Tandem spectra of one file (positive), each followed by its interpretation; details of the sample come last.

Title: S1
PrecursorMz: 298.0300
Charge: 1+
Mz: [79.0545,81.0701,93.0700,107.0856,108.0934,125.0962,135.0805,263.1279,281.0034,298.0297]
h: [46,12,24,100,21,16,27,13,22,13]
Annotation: Precursor loses NH3 to 281.0034. Candidate ion formulas, none certain: C13H13ClNO3S+ 0.51. If C13H13ClNO3S+: fragment formulas: 281.0034 C13H10ClO3S+, 135.0805 C9H11O+, 107.0856 C8H11+, 93.0700 C7H9+, 81.0701 C6H9+, 79.0545 C6H7+. tR 329 s.

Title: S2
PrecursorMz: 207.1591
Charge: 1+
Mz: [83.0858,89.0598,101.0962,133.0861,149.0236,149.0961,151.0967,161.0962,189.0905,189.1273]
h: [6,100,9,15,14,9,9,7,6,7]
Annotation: [M+H]+ of C10H22O4; a weak lead is Triethylene glycol monobutyl ether, CCCCOCCOCCOCCO or something close to it. Likely class: Organooxygen compounds. (p = 0.62). tR 328 s.
Assigned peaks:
151.0967: C6H15O4+ (loss of C4H8)
133.0861: C6H13O3+ (loss of C4H10O)
101.0962: C6H13O+
89.0598: C4H9O2+
83.0858: C6H11+

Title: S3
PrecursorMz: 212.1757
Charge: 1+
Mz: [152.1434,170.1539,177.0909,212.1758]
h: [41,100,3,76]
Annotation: C11H22N3O+; most likely C11H21N3O as [M+H]+. No structure assigned. (p = 0.82). tR 321 s.
Assigned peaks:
212.1758: C11H22N3O+ precursor
170.1539: C10H20NO+ (loss of CH2N2)
152.1434: C10H18N+ (loss of CH4N2O)

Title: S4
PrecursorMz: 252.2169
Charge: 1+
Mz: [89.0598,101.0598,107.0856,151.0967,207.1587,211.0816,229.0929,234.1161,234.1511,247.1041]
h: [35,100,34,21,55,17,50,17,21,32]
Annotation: Best ion formula, uncertain: C12H30NO4+. (p = 0.64). tR 324 s.
Assigned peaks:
207.1587: C10H23O4+ (loss of C2H7N)
151.0967: C6H15O4+
107.0856: C8H11+
101.0598: C5H9O2+
89.0598: C4H9O2+

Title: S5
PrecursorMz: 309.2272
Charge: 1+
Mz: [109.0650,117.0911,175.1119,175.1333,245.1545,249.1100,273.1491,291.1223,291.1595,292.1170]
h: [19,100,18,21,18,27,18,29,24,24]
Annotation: C15H33O6+; most likely C15H32O6 as [M+H]+. No structure assigned. This scan alone may not settle the call. (p = 0.93). tR 342 s.
Assigned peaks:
175.1333: C9H19O3+
117.0911: C6H13O2+
109.0650: C7H9O+

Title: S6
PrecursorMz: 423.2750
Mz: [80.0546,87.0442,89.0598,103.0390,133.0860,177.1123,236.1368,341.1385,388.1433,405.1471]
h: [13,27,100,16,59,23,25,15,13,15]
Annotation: By mass alone: 133.0860 C6H13O3+, 103.0390 C4H7O3+, 89.0598 C4H9O2+, 87.0442 C4H7O2+. Candidate ion formulas, none certain: C24H39O6+ 0.14. tR 319 s.

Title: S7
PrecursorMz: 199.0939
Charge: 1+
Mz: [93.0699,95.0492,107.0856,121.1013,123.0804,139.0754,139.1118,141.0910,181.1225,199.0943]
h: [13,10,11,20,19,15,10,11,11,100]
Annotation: Best ion formula, uncertain: C8H16NaO4+. (p = 0.75). tR 321 s.
Assigned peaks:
199.0943: C8H16NaO4+ precursor
141.0910: C8H13O2+ (loss of H3NaO2)
139.0754: C8H11O2+ (loss of H5NaO2)
123.0804: C8H11O+ (loss of H5NaO3)
107.0856: C8H11+ (loss of H5NaO4)
95.0492: C6H7O+
93.0699: C7H9+

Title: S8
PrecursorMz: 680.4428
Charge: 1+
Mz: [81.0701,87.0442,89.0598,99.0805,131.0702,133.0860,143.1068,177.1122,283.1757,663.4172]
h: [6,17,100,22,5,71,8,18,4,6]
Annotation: [M+NH4]+ of C30H62O15; a weak lead is OCCOCCOCCOCCOCCOCCOCCCCOCCOCCOCCOCCOCCOCCOCCO or something close to it. Likely class: Organooxygen compounds. (p = 0.52). tR 340 s.
Assigned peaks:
663.4172: C30H63O15+ (loss of NH3)
177.1122: C8H17O4+
143.1068: C8H15O2+
133.0860: C6H13O3+
131.0702: C6H11O3+
99.0805: C6H11O+
89.0598: C4H9O2+
87.0442: C4H7O2+
81.0701: C6H9+
Candidates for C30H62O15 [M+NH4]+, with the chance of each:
CCOCCOCCOCCOCCOCCOCCOCCOCCOCCOCCOCCOCCOCCOCCO 0.30
OCCOCCOCCOCCOCCOCCOCCCCOCCOCCOCCOCCOCCOCCOCCO 0.17
none of these 0.53

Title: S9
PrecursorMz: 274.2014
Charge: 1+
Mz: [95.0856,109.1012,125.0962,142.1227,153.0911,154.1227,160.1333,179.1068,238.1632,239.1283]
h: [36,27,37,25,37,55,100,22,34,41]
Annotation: Best ion formula, uncertain: C14H28NO4+. (p = 0.88). tR 339 s.
Assigned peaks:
179.1068: C11H15O2+ (loss of C3H13NO2)
160.1333: C8H18NO2+
154.1227: C9H16NO+
125.0962: C8H13O+
109.1012: C8H13+
95.0856: C7H11+

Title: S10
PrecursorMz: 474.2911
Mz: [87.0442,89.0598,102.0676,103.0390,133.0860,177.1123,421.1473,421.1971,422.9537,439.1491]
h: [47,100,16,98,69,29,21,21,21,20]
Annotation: C20H44NO11+; most likely C20H40O11 as [M+NH4]+. No structure assigned. This scan alone may not settle the call. (p = 0.92). tR 334 s.
Assigned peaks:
177.1123: C8H17O4+
133.0860: C6H13O3+
103.0390: C4H7O3+
89.0598: C4H9O2+
87.0442: C4H7O2+
Candidates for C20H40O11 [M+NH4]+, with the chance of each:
CC(=O)OCCOCCOCCOCCOCCOCCOCCOCCOCCO (in silico) 0.21
none of these 0.79

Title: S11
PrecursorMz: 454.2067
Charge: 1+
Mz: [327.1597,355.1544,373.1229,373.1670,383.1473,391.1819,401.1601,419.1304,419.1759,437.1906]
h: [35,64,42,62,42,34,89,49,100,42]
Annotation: C22H32NO9+; most likely C22H28O9 as [M+NH4]+. No structure assigned. Likely class: Prenol lipids. (p = 0.93). tR 315 s.
Assigned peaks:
401.1601: C22H25O7+ (loss of 2 H2O + NH3)
355.1544: C21H23O5+ (loss of CH9NO4)
327.1597: C20H23O4+

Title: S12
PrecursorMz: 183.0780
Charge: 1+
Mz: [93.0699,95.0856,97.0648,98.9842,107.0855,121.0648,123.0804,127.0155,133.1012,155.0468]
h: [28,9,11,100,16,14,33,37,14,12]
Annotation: Likely Triethyl phosphate, CCOP(=O)(OCC)OCC or a close isomer (C6H15O4P, [M+H]+). (p = 0.72). tR 331 s.
Assigned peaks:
155.0468: C4H12O4P+ (loss of C2H4)
127.0155: C2H8O4P+ (loss of C4H8)
98.9842: H4O4P+ (loss of C6H12)
97.0648: C6H9O+ (loss of H7O3P)
Candidates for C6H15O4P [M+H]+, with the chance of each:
Triethyl phosphate, CCOP(=O)(OCC)OCC 0.48
none of these 0.52

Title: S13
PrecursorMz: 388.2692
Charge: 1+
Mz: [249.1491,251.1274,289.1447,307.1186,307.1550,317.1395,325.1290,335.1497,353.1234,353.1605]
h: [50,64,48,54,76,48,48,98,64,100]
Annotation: Best ion formula, uncertain: C20H38NO6+. This scan alone may not settle the call. Some main peaks are unassigned, so the spectrum may be mixed. tR 316 s.

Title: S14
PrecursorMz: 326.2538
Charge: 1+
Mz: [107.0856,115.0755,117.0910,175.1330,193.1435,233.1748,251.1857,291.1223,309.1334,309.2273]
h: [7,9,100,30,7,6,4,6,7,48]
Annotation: [M+NH4]+ of C15H32O6; a weak lead is PPG (5), CC(O)COC(C)COC(C)COC(C)COC(C)CO or something close to it. (p = 0.55). tR 335 s.
Assigned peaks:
309.2273: C15H33O6+ (loss of NH3)
251.1857: C12H27O5+ (loss of C3H9NO)
233.1748: C12H25O4+ (loss of C3H11NO2)
193.1435: C9H21O4+
175.1330: C9H19O3+
117.0910: C6H13O2+
115.0755: C6H11O2+
107.0856: C8H11+
Candidates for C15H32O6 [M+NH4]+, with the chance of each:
PPG (5), CC(O)COC(C)COC(C)COC(C)COC(C)CO 0.33
OCCCOCCCOCCCOCCCOCCCO 0.22
CC(O)COCC(C)OCC(C)OCC(C)OCC(C)O (in silico) 0.06
CC(O)COC(C)COCC(C)OCC(C)OCC(C)O 0.04
CC(O)COCC(C)OC(C)COCC(C)OC(C)CO 0.03
none of these 0.32

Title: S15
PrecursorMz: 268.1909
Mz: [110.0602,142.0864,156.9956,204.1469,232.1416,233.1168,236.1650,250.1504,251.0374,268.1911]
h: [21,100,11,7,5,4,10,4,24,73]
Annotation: C15H26NO3+; most likely C15H25NO3 as [M+H]+. No structure assigned. (p = 0.84). tR 338 s.
Assigned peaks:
268.1911: C15H26NO3+ precursor
236.1650: C14H22NO2+ (loss of CH4O)
142.0864: C7H12NO2+
110.0602: C6H8NO+

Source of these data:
Source given for the study: environmental samples
Mass spectrometer: Q Exactive
Study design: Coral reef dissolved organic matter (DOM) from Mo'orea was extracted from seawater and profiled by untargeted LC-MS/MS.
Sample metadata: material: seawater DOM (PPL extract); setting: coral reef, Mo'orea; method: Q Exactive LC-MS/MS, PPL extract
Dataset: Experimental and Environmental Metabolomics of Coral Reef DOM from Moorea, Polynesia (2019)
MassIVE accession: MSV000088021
